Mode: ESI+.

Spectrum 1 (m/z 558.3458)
126.0216	100 = C2H8NO3S+;
129.1013	28;
133.1004	23 = C10H13+;
145.1006	29 = C11H13+;
149.1288	21;
159.1173	55 = C12H15+;
161.1324	34 = C12H17+;
171.1154	20 = C13H15+;
175.1474	23 = C13H19+;
187.1446	31;
189.1644	36 = C14H21+;
199.1463	22 = C15H19+;
211.1447	25;
213.1636	39 = C16H21+;
215.1813	21 = C13H27S+;
229.1549	22;
241.1950	41 = C18H25+;
250.1106	29 = C10H20NO4S+;
253.1948	24 = C19H25+;
255.2071	26;
269.1880	32 = C19H25O+;
281.2241	35 = C21H29+;
356.1906	20;
379.2994	77;
380.2979	26;
397.3129	30 = C24H45O2S+;
504.3087	62;
505.3203	31
C29H52NO7S+; most likely C29H51NO7S as [M+H]+. No structure assigned. Class: Steroids and steroid derivatives. (p = 0.84). tR 289 s.
Chance of each structure for C29H51NO7S [M+H]+: CC(CCCC(C)C1CCC2C3C(O)CC4CC(O)CC(O)C4(C)C3CCC12C)C(=O)NCCS(=O)(=O)O (8%) | CC(CCCC(C)C1CCC2C3C(O)CC4CC(O)CCC4(C)C3CC(O)C12C)C(=O)NCCS(=O)(=O)O (4%) | not listed (88%)

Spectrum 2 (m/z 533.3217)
84.0799	15 = C5H10N+;
120.0842	18 = C5H14NS+;
126.0210	100 = C2H8NO3S+;
129.0991	10;
157.0978	13;
159.0885	10;
159.1108	11;
161.1332	18;
173.1326	13 = C13H17+;
177.1254	20;
187.1451	15;
189.1282	15;
199.1477	18 = C15H19+;
208.0627	45 = C7H14NO4S+;
211.1472	11 = C16H19+;
213.1638	13 = C16H21+;
229.1583	10 = C16H21O+;
240.1338	10;
309.2577	10 = C23H33+;
319.2402	19;
327.1485	9;
337.2498	69;
355.2659	41 = C21H39O2S+;
356.2560	10 = C23H34NO2+;
462.2651	31 = C26H40NO4S+ loss of H9NO3;
463.2780	13;
480.2766	12 = C26H42NO5S+ loss of 2 H2O + NH3;
518.2234	24
C26H49N2O7S+; most likely C26H45NO7S as [M+NH4]+. No structure assigned. Class: Steroids and steroid derivatives. (p = 0.89). tR 248 s.
Chance of each structure for C26H45NO7S [M+NH4]+: taurohyocholic acid, CC(CCC(=O)NCCS(=O)(=O)O)C1CCC2C3C(O)C(O)C4CC(O)CCC4(C)C3CCC12C (27%) | CC(CCC(=O)NCCS(=O)(=O)O)C1CCC2C3(O)CCC4CC(O)CCC4(C)C3CC(O)C12C (5%) | CC(CCC(=O)NCCS(=O)(=O)O)C1CCC2(O)C3C(O)CC4CC(O)CCC4(C)C3CCC12C (4%) | not listed (64%)

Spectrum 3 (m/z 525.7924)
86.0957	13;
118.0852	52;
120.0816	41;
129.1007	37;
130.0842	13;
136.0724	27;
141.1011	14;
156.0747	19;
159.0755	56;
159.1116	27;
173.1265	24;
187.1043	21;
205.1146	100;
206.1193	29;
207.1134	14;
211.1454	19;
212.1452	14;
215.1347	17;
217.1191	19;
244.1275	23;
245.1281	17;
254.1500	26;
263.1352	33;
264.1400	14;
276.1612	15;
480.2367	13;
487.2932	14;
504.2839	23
By mass alone: 159.0755 C6H11N2O3+, 118.0852 C5H12NO2+, 86.0957 C5H12N+. Formula: undetermined. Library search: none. tR 263 s.

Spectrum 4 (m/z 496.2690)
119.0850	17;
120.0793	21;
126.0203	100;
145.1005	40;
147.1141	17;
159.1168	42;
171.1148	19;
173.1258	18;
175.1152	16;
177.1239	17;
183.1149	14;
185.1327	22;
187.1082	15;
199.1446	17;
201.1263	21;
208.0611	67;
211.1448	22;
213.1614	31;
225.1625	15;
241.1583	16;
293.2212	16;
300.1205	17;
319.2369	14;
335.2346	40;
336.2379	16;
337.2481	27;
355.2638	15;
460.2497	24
Tentative composition C26H42NO6S+. This scan alone may not settle the call. tR 260 s.

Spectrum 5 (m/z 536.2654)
126.0223	47 = C2H8NO3S+;
145.0968	13;
148.0030	90;
159.1181	20;
161.1315	11 = C12H17+;
185.1328	12 = C14H17+;
199.1477	31 = C15H19+;
201.1632	13 = C15H21+;
208.0597	28 = C10H10NO4+;
209.1301	31;
213.1635	21 = C16H21+;
227.1412	30;
227.1805	12;
319.2426	29;
320.2426	30 = C16H34NO5+;
337.2499	100;
338.2523	37;
395.2545	34 = C24H36NaO3+;
411.2530	15;
413.2660	27;
462.2691	100;
463.2727	71;
464.2660	24;
484.2504	45;
500.2279	11;
502.2597	24;
518.2191	11;
520.2655	19
[M+Na]+ of C26H43NO7S; a weak lead is CC(CCC(=O)NCCS(=O)(=O)O)C1CCC2C3C(O)CC4CC(O)CCC4(C)C3CC(=O)C12C or something close to it. (p = 0.56). tR 266 s.

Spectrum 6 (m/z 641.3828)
84.0815	8 = C5H10N+;
86.0952	17 = C5H12N+;
110.0724	9;
123.0565	8;
129.1031	14;
173.1248	8;
183.0765	13 = C8H11N2O3+;
183.1133	8 = C9H15N2O2+;
187.1056	15;
187.1437	11 = C9H19N2O2+;
199.1100	8;
201.0843	52 = C6H11N5O3+•;
201.1209	23;
202.0859	8;
211.1357	9;
213.1594	9 = C11H21N2O2+;
215.1367	13;
216.0986	12;
229.1514	66;
230.1565	10;
268.1667	14;
277.1028	7;
286.1754	19 = C13H24N3O4+;
296.1582	50;
297.1595	9;
314.1706	100 = C14H24N3O5+;
315.1741	28;
413.2410	12 = C21H35NO7+•
Tentative composition C30H53N6O9+. (p = 0.65). tR 257 s.

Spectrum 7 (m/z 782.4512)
126.0207	7 = C2H8NO3S+;
337.2454	6;
355.2534	9;
356.2622	4 = C20H38NO2S+;
462.2654	33 = C26H40NO4S+;
463.2744	4;
480.2745	100 = C26H42NO5S+;
481.2753	31;
482.2824	10;
498.2843	31;
499.2944	7;
500.2905	5;
516.2933	14 = C29H42NO7+;
517.3040	10 = C23H49O10S+;
533.3217	4;
538.2801	44 = C28H44NO7S+;
539.2855	13;
780.3889	4
Tentative composition C41H68NO11S+. This scan alone may not settle the call. (p = 0.69). tR 252 s.
Chance of each structure for C41H67NO11S [M+H]+: CC(CCC(=O)NCCS(=O)(=O)O)C1CCC2C3C(OC4OC5OC6(C)CCC7C(C)CCC(C4C)C57OO6)CC4CC(O)CCC4(C)C3CC(O)C12C (10%) | CC(CCC(=O)NCCS(=O)(=O)O)C1CCC2C3C(O)CC4CC(OC5OC6OC7(C)CCC8C(C)CCC(C5C)C68OO7)CCC4(C)C3CC(O)C12C (10%) | CC(CCC(=O)NCCS(=O)(=O)O)C1CCC2C3C(O)C(O)C4CC(OC5OC6OC7(C)CCC8C(C)CCC(C5C)C68OO7)CCC4(C)C3CCC12C (8%) | not listed (72%)

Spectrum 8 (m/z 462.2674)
105.0720	14 = C5H13S+;
107.0866	14;
119.0850	21 = C9H11+;
126.0229	100;
133.1016	19 = C10H13+;
145.1005	20 = C11H13+;
147.1164	23 = C11H15+;
157.1037	22 = C9H17S+;
159.1155	34 = C12H15+;
173.1279	14;
183.1156	15 = C14H15+;
185.0974	13;
185.1322	27 = C14H17+;
199.1496	38;
201.1626	17 = C15H21+;
208.0646	36;
209.1316	50 = C16H17+;
210.1328	14;
211.1475	15 = C16H19+;
213.1634	39 = C16H21+;
215.1772	21;
227.1421	45 = C16H19O+;
227.1811	16 = C14H27S+;
241.1897	15;
319.2420	21 = C24H31+;
337.2498	39 = C24H33O+;
338.2519	17;
462.2737	20
Tentative composition C26H40NO4S+. (p = 0.64). tR 268 s.

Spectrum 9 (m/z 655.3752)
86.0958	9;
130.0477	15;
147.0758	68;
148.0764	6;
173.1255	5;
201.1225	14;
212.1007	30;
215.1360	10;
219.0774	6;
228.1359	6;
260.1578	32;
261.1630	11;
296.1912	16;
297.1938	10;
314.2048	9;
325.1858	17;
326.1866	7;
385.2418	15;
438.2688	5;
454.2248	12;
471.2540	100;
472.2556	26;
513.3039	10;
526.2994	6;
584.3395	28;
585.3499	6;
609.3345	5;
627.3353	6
By mass alone: 147.0758 C5H11N2O3+, 86.0958 C5H12N+. Formula: undetermined. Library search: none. tR 241 s.

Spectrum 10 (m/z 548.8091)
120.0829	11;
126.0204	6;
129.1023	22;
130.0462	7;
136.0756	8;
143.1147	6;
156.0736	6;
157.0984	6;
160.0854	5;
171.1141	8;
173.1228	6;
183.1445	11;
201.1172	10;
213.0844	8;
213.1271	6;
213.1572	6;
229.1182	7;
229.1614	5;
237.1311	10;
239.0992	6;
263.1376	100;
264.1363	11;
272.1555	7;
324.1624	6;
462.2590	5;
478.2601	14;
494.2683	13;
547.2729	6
By mass alone: 136.0756 C8H10NO+, 129.1023 C6H13N2O+. Formula: undetermined. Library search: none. tR 256 s.

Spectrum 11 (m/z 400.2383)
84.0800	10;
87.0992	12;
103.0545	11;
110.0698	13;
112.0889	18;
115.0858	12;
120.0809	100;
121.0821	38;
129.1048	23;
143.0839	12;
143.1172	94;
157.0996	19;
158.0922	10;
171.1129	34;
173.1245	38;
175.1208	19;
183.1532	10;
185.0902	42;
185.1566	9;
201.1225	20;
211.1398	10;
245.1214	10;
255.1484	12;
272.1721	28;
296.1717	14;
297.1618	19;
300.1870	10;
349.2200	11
By mass alone: 120.0809 C8H10N+, 115.0858 C5H11N2O+, 103.0545 C8H7+, 84.0800 C5H10N+. Often a marker: 120.0809 (phenylalanine immonium); isomers are possible. Formula: undetermined. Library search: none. tR 249 s.

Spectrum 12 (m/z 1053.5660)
126.0220	7 = C2H8NO3S+;
128.0165	4 = C5H6NOS+;
190.0483	6 = C10H8NO3+;
213.1556	5 = C9H22N2NaO2+;
229.1469	4;
337.2538	8;
338.2565	4;
355.2715	5;
462.2719	13;
463.2578	6;
480.2757	100;
481.2794	28;
482.2897	10;
498.2867	28;
499.2817	6;
513.2249	4;
534.3541	5;
538.2797	50;
539.2853	18;
540.2468	4;
541.2859	4;
629.3419	5;
1031.6119	5;
1033.5679	4
Ion formula C52H90N2NaO14S2+; adduct and structure open. This scan alone may not settle the call. (p = 0.93). tR 252 s.

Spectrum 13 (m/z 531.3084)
84.0796	20 = C5H10N+;
86.0967	11 = C5H12N+;
110.0702	35;
120.0800	13 = C8H10N+;
126.0220	100 = C2H8NO3S+;
129.0989	32;
136.0738	16;
158.0874	13;
159.0860	11;
159.1178	12;
161.1327	12 = C12H17+;
163.1087	12;
171.1134	13;
175.1113	20 = C12H15O+;
211.1448	17 = C11H19N2O2+;
223.1554	22 = C13H21NO2+•;
241.1552	16 = C12H21N2O3+;
255.1695	12 = C13H23N2O3+;
307.2387	18;
335.2356	42;
336.2378	19;
345.2209	15 = C17H33N2O3S+;
353.2422	42 = C19H33N2O4+;
460.2492	14 = C26H38NO4S+ loss of H9NO3;
462.2583	14;
478.2587	27 = C26H40NO5S+ loss of 2 H2O + NH3;
479.2653	19;
496.2651	19
Tentative composition C26H47N2O7S+. Class: Steroids and steroid derivatives. (p = 0.56). tR 264 s.
Chance of each structure for C26H43NO7S [M+NH4]+: 7-oxo-taurodeoxycholate, CC(CCC(=O)NCCS(=O)(=O)O)C1CCC2C3C(=O)CC4CC(O)CCC4(C)C3CC(O)C12C (16%) | not listed (84%)

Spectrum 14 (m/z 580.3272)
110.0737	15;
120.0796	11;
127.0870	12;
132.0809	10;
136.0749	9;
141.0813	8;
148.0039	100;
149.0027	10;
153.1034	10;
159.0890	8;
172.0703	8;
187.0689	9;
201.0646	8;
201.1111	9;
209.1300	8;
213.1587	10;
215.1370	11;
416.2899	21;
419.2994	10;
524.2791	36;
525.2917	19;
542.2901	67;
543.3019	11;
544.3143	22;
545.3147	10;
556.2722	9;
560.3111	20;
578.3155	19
Tentative composition C29H51NNaO7S+. tR 290 s.

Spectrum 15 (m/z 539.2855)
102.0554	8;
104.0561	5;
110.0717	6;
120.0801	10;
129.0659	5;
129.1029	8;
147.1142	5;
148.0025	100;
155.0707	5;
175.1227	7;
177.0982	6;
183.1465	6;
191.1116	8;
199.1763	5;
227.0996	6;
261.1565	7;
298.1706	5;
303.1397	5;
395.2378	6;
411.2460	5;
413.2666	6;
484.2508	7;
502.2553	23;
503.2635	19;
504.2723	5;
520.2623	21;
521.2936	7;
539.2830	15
Tentative composition C26H45NNaO7S+. The selected precursor is its M+1 isotope peak. (p = 0.66). tR 256 s.

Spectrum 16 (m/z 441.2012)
84.0465	8;
84.0741	7;
86.0975	10;
110.0723	14;
112.0879	7;
114.0564	6;
115.0500	7 = C4H7N2O2+;
117.0301	6 = C3H5N2O3+;
120.0803	18 = C8H10N+;
129.1012	10 = C6H13N2O+;
136.0706	8;
143.1190	11;
145.0264	32;
149.0576	13;
150.0658	8;
156.0742	7;
159.0917	7 = C10H11N2+;
171.0711	7;
173.1326	6 = C13H17+;
177.0496	100 = C5H9N2O5+;
183.1011	8 = C10H15O3+;
185.1619	8;
187.0899	10;
256.1412	8;
265.1559	13;
270.1450	6;
287.1374	6 = C16H19N2O3+;
322.1918	7
[M+H]+ of C24H28N2O6, probably Diferuloyl putrescine, COc1cc(C=CC(=O)NCCCCNC(=O)C=Cc2ccc(O)c(OC)c2)ccc1O. Class: Cinnamic acids and derivatives. This scan alone may not settle the call. (p = 0.78). tR 264 s.
Chance of each structure for C24H28N2O6 [M+H]+: Diferuloyl putrescine, COc1cc(C=CC(=O)NCCCCNC(=O)C=Cc2ccc(O)c(OC)c2)ccc1O (78%) | not listed (22%)

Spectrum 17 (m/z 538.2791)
86.0944	19;
104.0519	14 = C4H10NS+;
120.0780	26 = C6H11NNa+;
129.1006	23;
143.1142	37;
147.1079	14;
148.0033	100;
155.0775	28;
157.1369	14;
159.0892	18;
186.1219	13;
201.1249	25 = C12H18NaO+;
211.1426	14;
259.0915	13;
343.1423	12;
400.2617	19 = C23H39NNaOS+;
411.2498	29;
412.2539	16;
481.2656	13;
484.2431	26;
502.2610	43;
503.2463	21;
518.2538	33;
519.2559	18;
520.2757	23;
536.2222	15;
536.2690	18;
538.2773	26 = C26H45NNaO7S+ (precursor)
Tentative composition C26H45NNaO7S+. Class: Steroids and steroid derivatives. (p = 0.80). tR 259 s.

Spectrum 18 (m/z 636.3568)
84.0806	13 = C5H10N+;
86.0964	37 = C5H12N+;
101.0717	12;
110.0716	26 = C5H8N3+;
129.1032	31;
136.0776	21;
143.1165	19;
147.1127	17 = C6H15N2O2+;
155.0818	17 = C7H11N2O2+;
155.1175	15 = C8H15N2O+;
159.0907	14 = C10H11N2+;
171.1136	19;
173.1301	21;
186.1215	24;
199.1068	13 = C9H15N2O3+;
200.1410	100;
219.1153	13 = C17H15+;
227.1042	29 = C13H13N3O+•;
228.1351	36;
230.0795	21 = C13H12NO3+;
230.1071	12 = C18H14+•;
240.1315	17;
260.1946	13 = C12H26N3O3+;
285.1547	14;
286.1801	13 = C18H24NO2+;
486.2997	28 = C30H38N4O2+•;
487.2972	17 = C24H43N2O8+;
502.2622	12
Tentative composition C31H50N5O9+. This spectrum alone may not be enough to confirm it. (p = 0.61). tR 289 s.

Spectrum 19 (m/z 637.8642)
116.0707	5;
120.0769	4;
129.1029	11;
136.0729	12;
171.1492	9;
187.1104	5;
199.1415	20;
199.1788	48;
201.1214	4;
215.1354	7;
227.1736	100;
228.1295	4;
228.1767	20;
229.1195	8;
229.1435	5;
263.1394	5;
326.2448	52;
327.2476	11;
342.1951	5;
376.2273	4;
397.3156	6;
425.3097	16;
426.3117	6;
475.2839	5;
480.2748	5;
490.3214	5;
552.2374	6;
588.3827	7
By mass alone: 171.1492 C9H19N2O+, 129.1029 C6H13N2O+. Formula: undetermined. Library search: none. tR 264 s.

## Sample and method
Sample origin: Mus musculus
Instrument: maXis
Health: healthy
Treatment: gavage of Glycocholic acid
Material: duodenum
Extract: methanol-water (7:3)
Background: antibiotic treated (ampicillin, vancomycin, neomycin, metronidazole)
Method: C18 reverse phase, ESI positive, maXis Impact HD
Project: Antibiotic Mice All Tissue
Accession: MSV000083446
